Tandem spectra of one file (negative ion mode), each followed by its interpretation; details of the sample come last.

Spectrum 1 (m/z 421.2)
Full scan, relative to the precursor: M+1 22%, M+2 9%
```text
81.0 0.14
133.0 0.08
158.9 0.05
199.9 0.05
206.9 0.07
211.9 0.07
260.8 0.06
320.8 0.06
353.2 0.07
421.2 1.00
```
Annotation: Ion formula probably C23H33O7-. Another ion of the same compound would help confirm this. It comes off at 557 s. Collision energy 15.

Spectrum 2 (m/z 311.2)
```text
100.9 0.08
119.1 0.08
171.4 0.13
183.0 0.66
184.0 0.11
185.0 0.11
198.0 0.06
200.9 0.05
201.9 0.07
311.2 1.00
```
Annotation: Ion C17H27O3S-, likely [M-H]- of C17H28O3S; structure open. Likely class: Benzene and substituted derivatives. A better scan would help confirm this. The spectrum may be mixed. It comes off at 561 s. Collision energy 15.
Structure candidates for C17H28O3S [M-H]-, most likely first: 4-undecan-3-ylbenzenesulfonic acid, CCCCCCCCC(CC)c1ccc(S(=O)(=O)O)cc1, p=0.12; 4-undecan-6-ylbenzenesulfonic acid, CCCCCC(CCCCC)c1ccc(S(=O)(=O)O)cc1, p=0.10; C11-LAS, CCCCCCC(CCCC)c1ccc(S(=O)(=O)O)cc1, p=0.06; 4-undecan-2-ylbenzenesulfonic acid, CCCCCCCCCC(C)c1ccc(S(=O)(=O)O)cc1, p=0.06; not listed, p=0.66

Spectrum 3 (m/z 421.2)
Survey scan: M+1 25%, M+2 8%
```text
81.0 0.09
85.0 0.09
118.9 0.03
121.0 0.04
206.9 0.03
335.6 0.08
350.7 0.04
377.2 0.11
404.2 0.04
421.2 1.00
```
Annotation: Ion formula probably C23H33O7-. Another ion of the same compound would help confirm this. It comes off at 564 s. Collision energy 15.

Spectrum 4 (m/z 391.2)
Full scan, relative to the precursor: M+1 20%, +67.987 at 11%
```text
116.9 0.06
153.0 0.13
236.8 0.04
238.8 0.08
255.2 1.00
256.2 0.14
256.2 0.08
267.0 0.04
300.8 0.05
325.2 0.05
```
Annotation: Ion formula probably C26H32OP-. Possibly formed in the source. It comes off at 569 s. Collision energy 15.

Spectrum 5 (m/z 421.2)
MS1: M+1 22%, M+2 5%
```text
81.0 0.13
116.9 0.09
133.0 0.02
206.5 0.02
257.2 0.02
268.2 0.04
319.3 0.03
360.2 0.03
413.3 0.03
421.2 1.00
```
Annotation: Ion formula probably C23H33O7-. Another ion of the same compound would help confirm this. It comes off at 572 s. Collision energy 15.

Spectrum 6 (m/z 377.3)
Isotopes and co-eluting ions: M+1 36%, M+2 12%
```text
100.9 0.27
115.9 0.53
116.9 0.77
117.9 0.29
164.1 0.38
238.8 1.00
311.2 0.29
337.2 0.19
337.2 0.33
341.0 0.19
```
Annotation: Ion formula probably C23H37O4-. Another ion of the same compound would help confirm this. It comes off at 587 s. Collision energy 15.

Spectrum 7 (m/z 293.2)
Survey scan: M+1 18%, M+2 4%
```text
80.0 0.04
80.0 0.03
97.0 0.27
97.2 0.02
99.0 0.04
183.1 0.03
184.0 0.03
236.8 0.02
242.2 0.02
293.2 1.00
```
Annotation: Ion formula probably C17H25O4-. The call may need more than this one scan. It comes off at 621 s. Collision energy 15.

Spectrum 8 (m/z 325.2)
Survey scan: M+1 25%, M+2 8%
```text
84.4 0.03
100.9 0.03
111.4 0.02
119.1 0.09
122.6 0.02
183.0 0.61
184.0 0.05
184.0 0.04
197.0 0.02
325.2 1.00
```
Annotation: [M-H]- of C18H30O3S; a weak lead is 4-dodecan-6-ylbenzenesulfonic acid, CCCCCCC(CCCCC)c1ccc(S(=O)(=O)O)cc1 or something close to it. Likely class: Benzene and substituted derivatives. A better scan would help confirm this. It comes off at 634 s. Collision energy 15.
Structure candidates for C18H30O3S [M-H]-, most likely first: 4-dodecan-3-ylbenzenesulfonic acid, CCCCCCCCCC(CC)c1ccc(S(=O)(=O)O)cc1, p=0.30; 4-dodecan-2-ylbenzenesulfonic acid, CCCCCCCCCCC(C)c1ccc(S(=O)(=O)O)cc1, p=0.08; 4-dodecan-6-ylbenzenesulfonic acid, CCCCCCC(CCCCC)c1ccc(S(=O)(=O)O)cc1, p=0.03; 4-(4,6,8-trimethylnonan-3-yl)benzenesulfonic acid, CCC(c1ccc(S(=O)(=O)O)cc1)C(C)CC(C)CC(C)C, p=0.03; not listed, p=0.56

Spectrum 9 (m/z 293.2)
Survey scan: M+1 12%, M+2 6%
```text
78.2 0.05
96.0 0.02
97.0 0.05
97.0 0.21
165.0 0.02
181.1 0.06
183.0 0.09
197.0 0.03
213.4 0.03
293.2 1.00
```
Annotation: Composition C14H29O4S-; not identified further. A better scan would help confirm this. It comes off at 654 s. Collision energy 15.

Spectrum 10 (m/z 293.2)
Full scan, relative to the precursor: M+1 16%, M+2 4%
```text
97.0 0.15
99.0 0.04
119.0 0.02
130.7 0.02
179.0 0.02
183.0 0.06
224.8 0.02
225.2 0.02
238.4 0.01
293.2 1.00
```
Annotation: Composition C14H29O4S-; not identified further. A better scan would help confirm this. It comes off at 664 s. Collision energy 15.

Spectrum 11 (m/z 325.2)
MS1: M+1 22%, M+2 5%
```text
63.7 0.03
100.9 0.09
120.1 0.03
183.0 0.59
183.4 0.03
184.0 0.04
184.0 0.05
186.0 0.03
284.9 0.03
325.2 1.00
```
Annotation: Ion C18H29O3S-, likely [M-H]- of C18H30O3S; structure open. Likely class: Benzene and substituted derivatives. A better scan would help confirm this. It comes off at 719 s. Collision energy 15.
Structure candidates for C18H30O3S [M-H]-, most likely first: Dodecylbenzenesulfonic acid, CCCCCCCCCCCCc1ccc(S(=O)(=O)O)cc1, p=0.23; 4-dodecan-3-ylbenzenesulfonic acid, CCCCCCCCCC(CC)c1ccc(S(=O)(=O)O)cc1, p=0.04; 2-dodecylbenzenesulfonic acid, CCCCCCCCCCCCc1ccccc1S(=O)(=O)O, p=0.04; not listed, p=0.69

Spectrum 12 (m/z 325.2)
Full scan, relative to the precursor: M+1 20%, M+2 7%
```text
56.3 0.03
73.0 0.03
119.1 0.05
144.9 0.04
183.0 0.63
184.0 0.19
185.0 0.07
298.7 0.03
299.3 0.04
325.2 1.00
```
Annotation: Ion C18H29O3S-, likely [M-H]- of C18H30O3S; structure open. Likely class: Benzene and substituted derivatives. A better scan would help confirm this. It comes off at 728 s. Collision energy 15.
Structure candidates for C18H30O3S [M-H]-, most likely first: 4-dodecan-6-ylbenzenesulfonic acid, CCCCCCC(CCCCC)c1ccc(S(=O)(=O)O)cc1, p=0.21; 4-dodecan-3-ylbenzenesulfonic acid, CCCCCCCCCC(CC)c1ccc(S(=O)(=O)O)cc1, p=0.12; 4-dodecan-5-ylbenzenesulfonic acid, CCCCCCCC(CCCC)c1ccc(S(=O)(=O)O)cc1, p=0.10; Dodecylbenzenesulfonic acid, CCCCCCCCCCCCc1ccc(S(=O)(=O)O)cc1, p=0.04; 4-dodecan-4-ylbenzenesulfonic acid, CCCCCCCCC(CCC)c1ccc(S(=O)(=O)O)cc1, p=0.03; not listed, p=0.50

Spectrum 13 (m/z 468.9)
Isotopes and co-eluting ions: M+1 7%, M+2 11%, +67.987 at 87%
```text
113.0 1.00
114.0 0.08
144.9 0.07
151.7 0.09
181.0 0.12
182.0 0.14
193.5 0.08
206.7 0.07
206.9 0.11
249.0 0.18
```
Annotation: Likely inorganic or metal-containing ion. A better scan would help confirm this. It comes off at 786 s. Collision energy 15.

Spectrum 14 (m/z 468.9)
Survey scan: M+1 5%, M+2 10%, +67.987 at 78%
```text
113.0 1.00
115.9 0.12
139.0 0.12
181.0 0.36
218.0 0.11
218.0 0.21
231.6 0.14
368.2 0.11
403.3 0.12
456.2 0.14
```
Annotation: Likely inorganic or metal-containing ion. A better scan would help confirm this. It comes off at 792 s. Collision energy 15.

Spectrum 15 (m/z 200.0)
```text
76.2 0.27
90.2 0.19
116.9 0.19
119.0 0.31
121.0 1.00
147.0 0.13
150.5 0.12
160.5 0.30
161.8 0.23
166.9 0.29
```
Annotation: Likely multiply charged ion. Another ion of the same compound would help confirm this. The spectrum may be mixed. It comes off at 814 s. Collision energy 15.

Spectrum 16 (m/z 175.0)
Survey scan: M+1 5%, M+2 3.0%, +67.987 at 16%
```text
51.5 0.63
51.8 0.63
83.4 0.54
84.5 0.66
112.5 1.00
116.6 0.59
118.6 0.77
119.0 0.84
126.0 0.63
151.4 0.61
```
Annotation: Likely inorganic or metal-containing ion. A better scan would help confirm this. It comes off at 817 s. Collision energy 15.

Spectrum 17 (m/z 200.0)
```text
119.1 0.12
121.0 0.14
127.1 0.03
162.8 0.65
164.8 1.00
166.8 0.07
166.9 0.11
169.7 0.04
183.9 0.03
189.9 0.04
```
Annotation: Likely multiply charged ion. Another ion of the same compound would help confirm this. It comes off at 821 s. Collision energy 15.

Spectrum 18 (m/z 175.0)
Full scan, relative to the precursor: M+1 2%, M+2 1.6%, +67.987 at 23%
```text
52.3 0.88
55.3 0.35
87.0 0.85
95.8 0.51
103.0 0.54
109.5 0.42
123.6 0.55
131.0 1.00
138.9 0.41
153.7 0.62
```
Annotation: Likely inorganic or metal-containing ion. A better scan would help confirm this. It comes off at 825 s. Collision energy 15.

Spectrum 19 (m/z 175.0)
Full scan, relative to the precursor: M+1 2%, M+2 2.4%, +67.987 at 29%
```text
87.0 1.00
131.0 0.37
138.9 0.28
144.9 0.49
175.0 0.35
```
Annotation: Likely inorganic or metal-containing ion. A better scan would help confirm this. It comes off at 867 s. Collision energy 15.

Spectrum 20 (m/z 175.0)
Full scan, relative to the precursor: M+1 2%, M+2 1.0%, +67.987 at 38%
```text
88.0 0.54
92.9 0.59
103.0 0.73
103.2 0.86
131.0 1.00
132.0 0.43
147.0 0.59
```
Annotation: Likely inorganic or metal-containing ion. A better scan would help confirm this. It comes off at 875 s. Collision energy 15.

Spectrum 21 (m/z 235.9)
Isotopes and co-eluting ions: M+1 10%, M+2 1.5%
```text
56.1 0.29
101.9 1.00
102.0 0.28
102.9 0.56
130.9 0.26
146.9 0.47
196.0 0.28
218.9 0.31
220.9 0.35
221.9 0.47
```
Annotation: Likely inorganic or metal-containing ion. A better scan would help confirm this. It comes off at 880 s. Collision energy 15.

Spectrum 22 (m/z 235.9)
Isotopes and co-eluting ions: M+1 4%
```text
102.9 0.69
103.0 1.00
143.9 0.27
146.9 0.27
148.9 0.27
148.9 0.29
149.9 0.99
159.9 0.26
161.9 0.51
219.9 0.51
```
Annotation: Likely inorganic or metal-containing ion. A better scan would help confirm this. It comes off at 887 s. Collision energy 15.

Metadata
Mass spectrometer: Waters SYNAPT G2-S
